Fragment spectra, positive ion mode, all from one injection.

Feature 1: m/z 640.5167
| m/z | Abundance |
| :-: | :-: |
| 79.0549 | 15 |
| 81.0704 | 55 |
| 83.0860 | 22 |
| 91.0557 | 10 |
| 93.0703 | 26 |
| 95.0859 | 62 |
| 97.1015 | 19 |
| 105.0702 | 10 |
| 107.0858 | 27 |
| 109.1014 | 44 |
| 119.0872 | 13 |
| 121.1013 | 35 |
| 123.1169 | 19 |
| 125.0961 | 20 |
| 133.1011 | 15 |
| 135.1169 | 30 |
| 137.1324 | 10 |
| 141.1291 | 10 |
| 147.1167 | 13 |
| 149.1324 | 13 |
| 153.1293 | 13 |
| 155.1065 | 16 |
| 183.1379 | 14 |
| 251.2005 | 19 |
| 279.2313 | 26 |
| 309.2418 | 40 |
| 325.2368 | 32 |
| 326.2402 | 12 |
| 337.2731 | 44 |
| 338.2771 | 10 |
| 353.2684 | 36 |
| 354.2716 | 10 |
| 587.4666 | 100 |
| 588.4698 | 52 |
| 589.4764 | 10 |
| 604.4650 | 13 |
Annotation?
Best ion formula, uncertain: C37H70NO7+. The call may need more than this one scan. Estimated probability 0.52. Retention 5.9 min.
Assigned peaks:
  m/z 587.4666 C37H63O5+ loss of 2 H2O + NH3
  m/z 353.2684 C21H37O4+
  m/z 337.2731 C21H37O3+
  m/z 325.2368 C19H33O4+
  m/z 309.2418 C19H33O3+
  m/z 279.2313 C18H31O2+
  m/z 251.2005 C16H27O2+
  m/z 183.1379 C11H19O2+
  m/z 155.1065 C9H15O2+
  m/z 149.1324 C11H17+
  m/z 147.1167 C11H15+
  m/z 137.1324 C10H17+
  m/z 125.0961 C8H13O+
  m/z 123.1169 C9H15+
  m/z 109.1014 C8H13+
  m/z 107.0858 C8H11+
  m/z 105.0702 C8H9+
  m/z 97.1015 C7H13+
  m/z 95.0859 C7H11+
  m/z 93.0703 C7H9+
  m/z 83.0860 C6H11+
  m/z 81.0704 C6H9+
  m/z 79.0549 C6H7+

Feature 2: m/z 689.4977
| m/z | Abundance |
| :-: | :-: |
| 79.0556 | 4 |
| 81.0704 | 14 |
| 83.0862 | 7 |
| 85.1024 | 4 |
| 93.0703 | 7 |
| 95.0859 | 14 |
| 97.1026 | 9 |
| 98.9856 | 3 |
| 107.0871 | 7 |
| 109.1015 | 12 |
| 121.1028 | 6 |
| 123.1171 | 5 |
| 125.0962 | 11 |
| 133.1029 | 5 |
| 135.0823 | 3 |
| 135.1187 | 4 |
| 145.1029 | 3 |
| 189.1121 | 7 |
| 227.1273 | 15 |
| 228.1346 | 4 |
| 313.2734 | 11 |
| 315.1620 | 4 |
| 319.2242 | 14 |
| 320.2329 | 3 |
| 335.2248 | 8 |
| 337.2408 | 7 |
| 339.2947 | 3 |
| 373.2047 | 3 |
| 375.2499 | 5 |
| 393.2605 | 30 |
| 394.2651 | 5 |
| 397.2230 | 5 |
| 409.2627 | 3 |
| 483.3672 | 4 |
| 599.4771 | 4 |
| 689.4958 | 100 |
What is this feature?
C39H70NaO8+; most likely C39H70O8 as [M+Na]+. No structure assigned. This ion alone may not settle the call. Estimated probability 0.86. Retention 5.9 min.
Assigned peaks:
  m/z 689.4958 C39H70NaO8+ precursor
  m/z 397.2230 C21H33O7+
  m/z 393.2605 C21H38NaO5+
  m/z 375.2499 C21H36NaO4+
  m/z 319.2242 C18H32NaO3+
  m/z 313.2734 C19H37O3+
  m/z 227.1273 C12H19O4+
  m/z 189.1121 C9H17O4+
  m/z 125.0962 C8H13O+
  m/z 123.1171 C9H15+
  m/z 109.1015 C8H13+
  m/z 95.0859 C7H11+
  m/z 93.0703 C7H9+
  m/z 83.0862 C6H11+
  m/z 81.0704 C6H9+

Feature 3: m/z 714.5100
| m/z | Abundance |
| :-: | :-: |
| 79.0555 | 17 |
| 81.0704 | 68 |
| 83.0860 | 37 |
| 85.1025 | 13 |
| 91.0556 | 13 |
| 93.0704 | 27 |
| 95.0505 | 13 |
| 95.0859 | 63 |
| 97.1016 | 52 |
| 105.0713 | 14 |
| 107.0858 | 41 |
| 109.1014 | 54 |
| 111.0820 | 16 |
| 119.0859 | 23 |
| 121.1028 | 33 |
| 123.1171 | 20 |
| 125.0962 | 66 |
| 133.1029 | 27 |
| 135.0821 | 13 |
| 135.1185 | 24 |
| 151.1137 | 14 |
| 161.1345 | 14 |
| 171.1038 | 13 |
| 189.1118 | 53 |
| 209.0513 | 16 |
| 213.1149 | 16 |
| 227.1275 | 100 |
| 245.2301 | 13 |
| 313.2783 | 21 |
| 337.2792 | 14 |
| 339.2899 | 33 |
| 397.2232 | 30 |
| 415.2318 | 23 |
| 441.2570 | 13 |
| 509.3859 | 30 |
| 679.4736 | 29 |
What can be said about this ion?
Precursor loses H2O + NH3 to 679.4736. Low-mass fragments fit 125.0962 C8H13O+, 123.1171 C9H15+, 119.0859 C9H11+, 109.1014 C8H13+, 107.0858 C8H11+, 97.1016 C7H13+, 95.0859 C7H11+, 93.0704 C7H9+, 83.0860 C6H11+, 81.0704 C6H9+. Retention 5.9 min.

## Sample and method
Study organism: Homo sapiens
Instrument: Q Exactive
Preparation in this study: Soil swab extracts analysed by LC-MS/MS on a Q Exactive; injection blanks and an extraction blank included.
Setting: pine forest
Health: post rupture
Material: soil beneath corpse left hip
Treatment: corpse decomposition
Time: 16 days since placement
Study: Soil from Forensics Body Decomposition Project
Repository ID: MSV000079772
